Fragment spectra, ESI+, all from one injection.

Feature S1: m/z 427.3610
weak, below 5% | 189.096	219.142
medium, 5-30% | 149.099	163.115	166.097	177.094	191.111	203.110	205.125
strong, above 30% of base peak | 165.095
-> The ion is C29H47O2+. A better scan would help confirm this. Much of the strong signal is not assigned to this ion. tR 8.4 min.

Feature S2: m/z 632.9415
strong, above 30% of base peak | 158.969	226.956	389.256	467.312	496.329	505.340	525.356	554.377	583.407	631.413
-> Reads as inorganic or metal-containing ion. A better scan would help confirm this. tR 12.0 min.

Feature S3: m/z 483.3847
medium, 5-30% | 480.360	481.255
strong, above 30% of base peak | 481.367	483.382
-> Best ion formula, uncertain: C30H52NaO3+. tR 8.3 min.

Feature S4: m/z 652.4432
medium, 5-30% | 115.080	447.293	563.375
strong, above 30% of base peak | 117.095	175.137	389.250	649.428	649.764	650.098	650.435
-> No confident match or formula. tR 9.1 min.

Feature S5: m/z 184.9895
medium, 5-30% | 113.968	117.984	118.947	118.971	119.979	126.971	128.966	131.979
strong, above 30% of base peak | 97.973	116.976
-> Reads as inorganic or metal-containing ion. tR 12.4 min.

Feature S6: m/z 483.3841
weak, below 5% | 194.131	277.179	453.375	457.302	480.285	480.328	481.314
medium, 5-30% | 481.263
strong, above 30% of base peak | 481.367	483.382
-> Best ion formula, uncertain: C30H52NaO3+. A better scan would help confirm this. tR 8.3 min.

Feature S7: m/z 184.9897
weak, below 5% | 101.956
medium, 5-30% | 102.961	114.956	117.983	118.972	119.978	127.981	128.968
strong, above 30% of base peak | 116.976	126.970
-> Reads as inorganic or metal-containing ion. tR 12.4 min.

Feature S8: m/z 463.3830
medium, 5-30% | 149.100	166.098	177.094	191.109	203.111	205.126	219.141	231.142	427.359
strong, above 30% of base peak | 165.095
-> Best ion formula, uncertain: C29H51O4+. Another ion of the same compound would help confirm this. Much of the strong signal is not assigned to this ion. tR 8.3 min.

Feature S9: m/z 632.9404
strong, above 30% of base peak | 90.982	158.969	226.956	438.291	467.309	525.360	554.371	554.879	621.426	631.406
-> Reads as inorganic or metal-containing ion. A better scan would help confirm this. tR 12.0 min.

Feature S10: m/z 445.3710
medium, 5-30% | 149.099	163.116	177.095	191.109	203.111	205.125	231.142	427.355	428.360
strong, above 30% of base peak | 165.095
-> The ion is C29H49O3+. A better scan would help confirm this. Much of the strong signal is not assigned to this ion. tR 8.4 min.

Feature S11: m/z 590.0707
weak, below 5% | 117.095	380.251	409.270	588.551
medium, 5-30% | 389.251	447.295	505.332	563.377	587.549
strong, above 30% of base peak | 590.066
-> Reads as inorganic or metal-containing ion. A better scan would help confirm this. tR 10.1 min.

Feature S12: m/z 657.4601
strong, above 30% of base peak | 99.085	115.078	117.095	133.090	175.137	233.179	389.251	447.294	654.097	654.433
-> Best ion formula, uncertain: C34H66NaO10+. This spectrum alone may not be enough to confirm it. Much of the strong signal is not assigned to this ion. tR 9.6 min.

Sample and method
Sample origin: Mus musculus
Instrument: impact
Method: LC-MS C18 positive ESI, maXis Impact
Treatment: Trypanosoma cruzi infection (CL+Luc)
Material: feces
Extract: 50% methanol
Health: Chagas disease (infected)
Time: day 21 post-infection
Infection phase: post
Latitude and longitude as deposited: 32.84 N, 117.26 W
Keywords: Chagas, fecal, Trypanosoma cruzi
